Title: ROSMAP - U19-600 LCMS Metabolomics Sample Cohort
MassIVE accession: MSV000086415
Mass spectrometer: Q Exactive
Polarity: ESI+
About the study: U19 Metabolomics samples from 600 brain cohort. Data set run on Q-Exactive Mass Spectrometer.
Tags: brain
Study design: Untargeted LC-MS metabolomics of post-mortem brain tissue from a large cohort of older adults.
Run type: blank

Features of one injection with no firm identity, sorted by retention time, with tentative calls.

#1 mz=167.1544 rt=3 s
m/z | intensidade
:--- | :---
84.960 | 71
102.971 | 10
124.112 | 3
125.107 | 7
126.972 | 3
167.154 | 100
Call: Tentative composition C10H19N2+. The call may need more than this one scan.

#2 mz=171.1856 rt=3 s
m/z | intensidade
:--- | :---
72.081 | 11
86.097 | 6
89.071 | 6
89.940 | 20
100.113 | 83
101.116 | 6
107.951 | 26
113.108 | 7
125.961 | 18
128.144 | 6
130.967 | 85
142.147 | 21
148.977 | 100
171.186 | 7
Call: Ion formula C10H23N2+; adduct and structure open. A better scan would help confirm this. Some main peaks are unassigned, so the spectrum may be mixed.

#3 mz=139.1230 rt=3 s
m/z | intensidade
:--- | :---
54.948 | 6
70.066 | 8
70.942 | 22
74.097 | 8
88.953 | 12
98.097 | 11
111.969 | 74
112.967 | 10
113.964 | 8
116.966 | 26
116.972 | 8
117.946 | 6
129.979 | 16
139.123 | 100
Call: Tentative composition C8H15N2+. Another ion of the same compound would help confirm this. Some main peaks are unassigned, so the spectrum may be mixed.

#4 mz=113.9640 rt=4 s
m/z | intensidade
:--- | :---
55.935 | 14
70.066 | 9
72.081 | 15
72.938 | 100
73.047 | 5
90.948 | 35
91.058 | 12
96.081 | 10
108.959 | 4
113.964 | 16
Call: Likely iron adduct ion: FeC2H4NO+. (p = 0.97)

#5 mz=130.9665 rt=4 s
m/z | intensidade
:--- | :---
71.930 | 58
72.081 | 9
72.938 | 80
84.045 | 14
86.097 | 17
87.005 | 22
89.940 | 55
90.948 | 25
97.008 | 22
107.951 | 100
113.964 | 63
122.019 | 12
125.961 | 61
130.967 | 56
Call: Likely iron adduct ion: FeC2H5NO2+. (p = 0.97)

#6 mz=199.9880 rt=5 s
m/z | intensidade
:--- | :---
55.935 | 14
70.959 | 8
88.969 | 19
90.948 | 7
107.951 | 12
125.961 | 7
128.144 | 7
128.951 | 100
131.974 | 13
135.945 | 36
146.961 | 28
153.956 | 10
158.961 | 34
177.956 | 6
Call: Likely inorganic or metal-containing ion. (p = 0.80)

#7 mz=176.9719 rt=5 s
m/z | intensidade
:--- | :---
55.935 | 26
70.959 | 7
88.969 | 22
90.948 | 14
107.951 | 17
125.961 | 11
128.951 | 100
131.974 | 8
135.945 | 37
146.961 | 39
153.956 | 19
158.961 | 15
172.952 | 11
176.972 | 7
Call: Likely inorganic or metal-containing ion. (p = 0.80)

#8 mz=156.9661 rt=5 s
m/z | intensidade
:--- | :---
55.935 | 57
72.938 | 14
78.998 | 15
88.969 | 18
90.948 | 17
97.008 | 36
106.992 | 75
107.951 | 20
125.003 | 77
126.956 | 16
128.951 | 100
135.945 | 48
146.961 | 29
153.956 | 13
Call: Likely inorganic or metal-containing ion. (p = 0.80)

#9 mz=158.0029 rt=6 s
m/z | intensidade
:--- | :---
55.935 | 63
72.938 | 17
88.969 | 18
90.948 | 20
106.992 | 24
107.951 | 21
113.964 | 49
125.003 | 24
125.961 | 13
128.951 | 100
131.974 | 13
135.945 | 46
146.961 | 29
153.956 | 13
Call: Likely inorganic or metal-containing ion. (p = 0.80)

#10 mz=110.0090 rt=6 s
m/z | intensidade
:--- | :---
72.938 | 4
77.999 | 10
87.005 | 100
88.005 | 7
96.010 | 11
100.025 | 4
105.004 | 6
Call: Likely magnesium adduct ion: MgC3H4NO2+. (p = 0.94)

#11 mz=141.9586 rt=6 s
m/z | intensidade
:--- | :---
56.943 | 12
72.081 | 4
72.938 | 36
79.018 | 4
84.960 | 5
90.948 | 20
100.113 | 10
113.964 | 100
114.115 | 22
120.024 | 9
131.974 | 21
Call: Likely inorganic or metal-containing ion. (p = 0.80)

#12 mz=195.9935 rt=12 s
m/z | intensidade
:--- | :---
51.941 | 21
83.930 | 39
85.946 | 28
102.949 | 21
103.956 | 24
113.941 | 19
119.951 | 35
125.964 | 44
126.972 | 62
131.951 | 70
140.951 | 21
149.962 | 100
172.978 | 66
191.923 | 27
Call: Likely inorganic or metal-containing ion. (p = 0.80)

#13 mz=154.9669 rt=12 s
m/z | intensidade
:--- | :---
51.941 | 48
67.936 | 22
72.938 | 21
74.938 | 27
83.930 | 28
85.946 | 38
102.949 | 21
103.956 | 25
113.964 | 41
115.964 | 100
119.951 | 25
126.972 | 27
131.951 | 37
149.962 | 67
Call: Likely inorganic or metal-containing ion. (p = 0.80)

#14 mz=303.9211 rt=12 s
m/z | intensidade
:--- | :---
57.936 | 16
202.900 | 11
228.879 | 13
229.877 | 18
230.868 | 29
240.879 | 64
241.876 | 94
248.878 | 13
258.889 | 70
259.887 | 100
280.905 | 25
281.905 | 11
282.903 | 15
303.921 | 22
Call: Likely inorganic or metal-containing ion. (p = 0.80)

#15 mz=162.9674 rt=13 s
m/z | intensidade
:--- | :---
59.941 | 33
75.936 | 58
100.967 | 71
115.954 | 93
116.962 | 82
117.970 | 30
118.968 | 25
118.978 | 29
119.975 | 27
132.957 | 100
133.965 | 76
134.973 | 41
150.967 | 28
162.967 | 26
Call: Likely inorganic or metal-containing ion. (p = 0.80)

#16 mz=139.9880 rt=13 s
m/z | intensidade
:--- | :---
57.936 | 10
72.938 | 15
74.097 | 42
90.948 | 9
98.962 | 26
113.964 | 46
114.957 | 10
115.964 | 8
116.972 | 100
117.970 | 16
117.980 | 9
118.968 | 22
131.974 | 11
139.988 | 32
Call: Likely inorganic or metal-containing ion. (p = 0.80)

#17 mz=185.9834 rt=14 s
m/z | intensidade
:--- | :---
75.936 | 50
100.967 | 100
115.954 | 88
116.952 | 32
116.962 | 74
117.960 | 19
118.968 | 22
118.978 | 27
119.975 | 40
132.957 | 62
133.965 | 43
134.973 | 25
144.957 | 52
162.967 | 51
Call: Likely inorganic or metal-containing ion. (p = 0.80)

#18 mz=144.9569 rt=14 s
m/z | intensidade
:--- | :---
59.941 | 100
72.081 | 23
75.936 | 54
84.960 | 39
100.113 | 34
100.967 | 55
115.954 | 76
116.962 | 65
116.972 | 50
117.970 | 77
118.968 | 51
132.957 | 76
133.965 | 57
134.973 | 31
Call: Likely inorganic or metal-containing ion. (p = 0.80)

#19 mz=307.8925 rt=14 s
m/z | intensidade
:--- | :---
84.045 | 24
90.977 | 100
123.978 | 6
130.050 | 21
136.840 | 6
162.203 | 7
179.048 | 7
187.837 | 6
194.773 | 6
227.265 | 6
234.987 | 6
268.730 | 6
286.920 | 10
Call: Likely inorganic or metal-containing ion. (p = 0.65)

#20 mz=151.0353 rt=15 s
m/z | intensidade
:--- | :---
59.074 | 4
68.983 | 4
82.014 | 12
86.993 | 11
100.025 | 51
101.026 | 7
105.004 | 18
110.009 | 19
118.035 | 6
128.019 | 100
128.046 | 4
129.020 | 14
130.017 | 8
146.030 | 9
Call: Likely magnesium adduct ion: MgC5H7N2O2+. (p = 0.79)

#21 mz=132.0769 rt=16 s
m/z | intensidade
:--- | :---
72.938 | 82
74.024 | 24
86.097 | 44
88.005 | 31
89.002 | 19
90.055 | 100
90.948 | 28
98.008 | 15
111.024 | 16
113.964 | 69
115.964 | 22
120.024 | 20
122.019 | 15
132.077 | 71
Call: [M+H]+ of C4H9N3O2; best candidate, uncertain: Creatine, CN(CC(=O)O)C(=N)N. Some main peaks are unassigned, so the spectrum may be mixed.

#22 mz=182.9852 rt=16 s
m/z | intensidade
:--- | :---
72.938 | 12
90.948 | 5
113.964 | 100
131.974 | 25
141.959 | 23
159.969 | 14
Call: Likely inorganic or metal-containing ion. (p = 0.80)

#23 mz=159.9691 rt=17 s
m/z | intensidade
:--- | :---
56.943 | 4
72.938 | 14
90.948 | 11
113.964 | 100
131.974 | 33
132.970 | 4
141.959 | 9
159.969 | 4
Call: Likely inorganic or metal-containing ion. (p = 0.80)

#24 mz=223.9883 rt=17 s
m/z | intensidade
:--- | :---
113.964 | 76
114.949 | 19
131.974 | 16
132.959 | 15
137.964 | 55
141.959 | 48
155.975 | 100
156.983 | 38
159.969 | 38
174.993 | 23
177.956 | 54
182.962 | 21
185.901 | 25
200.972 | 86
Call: Likely inorganic or metal-containing ion. (p = 0.80)

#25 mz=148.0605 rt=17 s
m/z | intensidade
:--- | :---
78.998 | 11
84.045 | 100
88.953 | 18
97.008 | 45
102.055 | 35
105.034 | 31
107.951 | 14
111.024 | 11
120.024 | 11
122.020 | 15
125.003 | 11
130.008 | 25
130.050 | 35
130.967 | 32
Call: [M+H]+ of C5H9NO4; best candidate, uncertain: glutamic acid, NC(CCC(=O)O)C(=O)O. Some main peaks are unassigned, so the spectrum may be mixed.

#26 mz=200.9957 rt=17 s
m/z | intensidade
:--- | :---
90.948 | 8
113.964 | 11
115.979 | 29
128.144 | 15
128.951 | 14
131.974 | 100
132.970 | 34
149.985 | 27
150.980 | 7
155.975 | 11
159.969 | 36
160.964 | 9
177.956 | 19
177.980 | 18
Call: Likely inorganic or metal-containing ion. (p = 0.80)

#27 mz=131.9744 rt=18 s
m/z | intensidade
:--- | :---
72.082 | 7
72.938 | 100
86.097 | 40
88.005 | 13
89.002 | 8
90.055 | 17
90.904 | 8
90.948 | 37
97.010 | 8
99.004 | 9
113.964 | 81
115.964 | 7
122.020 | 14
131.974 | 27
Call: Likely iron adduct ion: FeC2H6NO2+. (p = 0.97)

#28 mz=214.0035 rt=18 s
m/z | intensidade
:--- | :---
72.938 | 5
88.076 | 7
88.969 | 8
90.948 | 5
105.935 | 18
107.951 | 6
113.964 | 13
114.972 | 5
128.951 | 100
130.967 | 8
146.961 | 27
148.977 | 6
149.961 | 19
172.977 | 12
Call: Likely inorganic or metal-containing ion. (p = 0.80)

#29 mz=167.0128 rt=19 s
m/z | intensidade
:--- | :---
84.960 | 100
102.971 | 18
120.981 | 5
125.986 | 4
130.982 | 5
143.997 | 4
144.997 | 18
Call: Likely inorganic or metal-containing ion. (p = 0.80)
